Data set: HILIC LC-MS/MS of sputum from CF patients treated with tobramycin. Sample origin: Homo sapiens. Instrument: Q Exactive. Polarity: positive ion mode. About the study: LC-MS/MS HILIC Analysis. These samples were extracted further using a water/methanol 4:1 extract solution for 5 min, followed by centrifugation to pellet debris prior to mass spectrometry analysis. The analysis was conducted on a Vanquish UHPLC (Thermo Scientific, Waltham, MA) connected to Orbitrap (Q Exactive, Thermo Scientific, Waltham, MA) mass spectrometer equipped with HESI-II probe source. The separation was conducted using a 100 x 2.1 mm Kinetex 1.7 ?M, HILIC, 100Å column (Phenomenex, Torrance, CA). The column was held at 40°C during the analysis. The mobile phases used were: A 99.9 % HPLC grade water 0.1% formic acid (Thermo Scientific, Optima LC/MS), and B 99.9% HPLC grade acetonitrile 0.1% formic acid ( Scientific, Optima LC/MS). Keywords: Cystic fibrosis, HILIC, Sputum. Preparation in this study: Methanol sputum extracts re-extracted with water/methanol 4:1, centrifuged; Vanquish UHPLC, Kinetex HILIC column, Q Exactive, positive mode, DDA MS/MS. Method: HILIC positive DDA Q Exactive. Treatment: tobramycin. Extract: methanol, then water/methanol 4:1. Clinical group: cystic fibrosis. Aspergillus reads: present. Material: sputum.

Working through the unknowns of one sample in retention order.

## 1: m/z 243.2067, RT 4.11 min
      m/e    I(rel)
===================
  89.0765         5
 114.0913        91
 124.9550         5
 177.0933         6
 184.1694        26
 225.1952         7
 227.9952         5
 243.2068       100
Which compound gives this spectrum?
Ion C13H27N2O2+, likely [M+H]+ of C13H26N2O2; structure open. Confidence 0.82.
Annotated peaks: m/z 243.2068 precursor; m/z 225.1952 C13H25N2O+ (loss of H2O); m/z 184.1694 C11H22NO+ (loss of C2H5NO); m/z 114.0913 C6H12NO+
Possible structures for C13H26N2O2 [M+H]+ (probability): 6-amino-N-(6-oxoheptyl)hexanamide, CC(=O)CCCCCNC(=O)CCCCCN 0.10; CCCCCCC(=O)NCCCCNC(C)=O (in silico) 0.04; none of these 0.86

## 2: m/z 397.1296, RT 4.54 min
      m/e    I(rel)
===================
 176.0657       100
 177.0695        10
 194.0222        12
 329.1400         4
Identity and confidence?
No formula scored well. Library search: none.

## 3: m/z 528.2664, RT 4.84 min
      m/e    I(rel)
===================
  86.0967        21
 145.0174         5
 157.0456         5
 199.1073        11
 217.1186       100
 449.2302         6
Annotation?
Fragments with one fitting formula: 86.0967 C5H12N+. No formula scored well. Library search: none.

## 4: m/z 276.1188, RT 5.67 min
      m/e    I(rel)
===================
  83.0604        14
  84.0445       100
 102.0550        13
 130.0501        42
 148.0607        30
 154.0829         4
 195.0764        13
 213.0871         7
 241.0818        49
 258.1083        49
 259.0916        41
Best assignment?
[M+H]+ of C10H17N3O6; a weak lead is Gln-Glu, NC(=O)CCC(N)C(=O)NC(CCC(=O)O)C(=O)O or something close to it. Class: Carboxylic acids and derivatives. Confidence 0.54.
Annotated peaks: m/z 259.0916 C10H15N2O6+ (loss of NH3); m/z 258.1083 C10H16N3O5+ (loss of H2O); m/z 241.0818 C10H13N2O5+ (loss of H2O + NH3); m/z 213.0871 C9H13N2O4+ (loss of CH5NO2); m/z 195.0764 C9H11N2O3+ (loss of CH7NO3); m/z 148.0607 C5H10NO4+; m/z 130.0501 C5H8NO3+; m/z 102.0550 C4H8NO2+; m/z 84.0445 C4H6NO+; m/z 83.0604 C4H7N2+
Possible structures for C10H17N3O6 [M+H]+ (probability): Gln-Glu, NC(=O)CCC(N)C(=O)NC(CCC(=O)O)C(=O)O 0.54; none of these 0.46

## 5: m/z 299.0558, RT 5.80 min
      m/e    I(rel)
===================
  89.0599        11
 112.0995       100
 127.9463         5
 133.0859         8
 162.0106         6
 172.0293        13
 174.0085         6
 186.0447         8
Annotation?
Fragments with one fitting formula: 133.0859 C6H13O3+, 89.0599 C4H9O2+. No formula scored well. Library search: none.

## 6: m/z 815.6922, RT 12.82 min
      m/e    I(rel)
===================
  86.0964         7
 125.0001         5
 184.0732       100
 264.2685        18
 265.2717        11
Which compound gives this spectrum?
A weak lead: SM 42:2;O2, C47H93N2O6P, [M+H]+. The selected precursor is its M+2 isotope peak. Confidence 0.65.
